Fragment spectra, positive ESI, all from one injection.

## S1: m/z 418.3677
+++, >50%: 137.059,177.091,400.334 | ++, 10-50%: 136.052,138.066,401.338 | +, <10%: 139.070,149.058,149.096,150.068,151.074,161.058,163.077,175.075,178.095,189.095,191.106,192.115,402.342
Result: Ion formula probably C27H48NO2+. This scan alone may not settle the call. Observed at 9.9 min.
Assigned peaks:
- 137.059 C8H9O2+
- 149.058 C9H9O2+
- 161.058 C10H9O2+
- 175.075 C11H11O2+
- 177.091 C11H13O2+
- 191.106 C12H15O2+

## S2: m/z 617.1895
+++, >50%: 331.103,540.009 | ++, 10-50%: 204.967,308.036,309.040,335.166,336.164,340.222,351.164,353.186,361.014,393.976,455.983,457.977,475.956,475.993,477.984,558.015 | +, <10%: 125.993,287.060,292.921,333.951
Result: Ion formula probably C28H34NaO14+. This scan alone may not settle the call. Observed at 1.4 min.

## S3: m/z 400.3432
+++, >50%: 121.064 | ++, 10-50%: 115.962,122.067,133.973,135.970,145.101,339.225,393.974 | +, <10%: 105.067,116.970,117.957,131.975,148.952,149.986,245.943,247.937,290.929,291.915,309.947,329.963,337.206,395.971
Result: Ion formula probably C23H46NO4+. Observed at 8.6 min.
Assigned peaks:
- 121.064 C8H9O+
- 145.101 C11H13+

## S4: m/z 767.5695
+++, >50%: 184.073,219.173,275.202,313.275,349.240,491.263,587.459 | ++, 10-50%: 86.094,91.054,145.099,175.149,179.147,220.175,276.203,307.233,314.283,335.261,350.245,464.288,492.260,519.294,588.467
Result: Tentatively the lipid SM 38:5;O3 (C43H79N2O7P, [M+H]+). Observed at 12.2 min.
Assigned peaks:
- 91.054 C7H7+
- 145.099 C11H13+
- 175.149 C13H19+
- 184.073 C5H15NO4P+
- 275.202 C18H27O2+
- 314.283 C22H36N+

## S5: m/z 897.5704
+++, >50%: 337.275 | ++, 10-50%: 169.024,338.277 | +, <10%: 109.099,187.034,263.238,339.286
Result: Probably LPE O-16:1, C21H44NO6P, as [2M+Na]+. Another ion of the same compound would help confirm this. Observed at 5.9 min.
Assigned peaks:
- 263.238 C18H31O+

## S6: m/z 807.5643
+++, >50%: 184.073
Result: Ion formula probably C45H80N2O8P+. Another ion of the same compound would help confirm this. Observed at 11.0 min.
Assigned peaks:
- 184.073 C5H15NO4P+

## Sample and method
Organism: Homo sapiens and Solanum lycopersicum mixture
Acquired on: maXis
Material: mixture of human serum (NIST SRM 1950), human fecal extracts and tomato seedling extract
Serum percent: 0
Extract: 70/30 methanol/water, SPE Oasis HLB
Project: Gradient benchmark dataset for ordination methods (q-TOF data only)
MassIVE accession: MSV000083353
